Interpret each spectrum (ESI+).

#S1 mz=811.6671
184.0006 = 100 <C3H7NO6P+>
793.5959 = 21
751.4598 = 18
752.5374 = 8
627.4514 = 2
Assignment: A weak lead: SM 42:3;O2, C47H91N2O6P, [M+H]+. (p = 0.63). tR 22.4 min.

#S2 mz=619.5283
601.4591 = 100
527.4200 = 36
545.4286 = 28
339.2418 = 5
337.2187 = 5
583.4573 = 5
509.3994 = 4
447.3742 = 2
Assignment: Ion formula probably C39H71O5+. Another ion of the same compound would help confirm this. Some main peaks are unassigned, so the spectrum may be mixed. tR 22.4 min.

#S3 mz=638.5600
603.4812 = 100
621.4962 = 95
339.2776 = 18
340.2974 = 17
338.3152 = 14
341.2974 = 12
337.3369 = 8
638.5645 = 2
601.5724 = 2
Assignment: Ion formula probably C39H74NO5+. The selected precursor is its M+2 isotope peak. tR 22.4 min.

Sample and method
Species: Homo sapiens
Acquired on: LTQ Velos ETD
Study design: Plasma lipidomics (LC-MS/MS) and metabolomics of patients with undiagnosed diseases and their family members, compared with a reference population of healthy individuals. Runs include blanks and NIST plasma and pooled QC samples across batches.
Preparation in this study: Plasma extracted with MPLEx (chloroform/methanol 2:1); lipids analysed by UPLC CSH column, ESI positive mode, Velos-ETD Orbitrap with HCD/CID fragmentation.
Material: blood plasma
Clinical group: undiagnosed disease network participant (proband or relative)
Method: LC-MS/MS lipidomics, positive mode
Dataset: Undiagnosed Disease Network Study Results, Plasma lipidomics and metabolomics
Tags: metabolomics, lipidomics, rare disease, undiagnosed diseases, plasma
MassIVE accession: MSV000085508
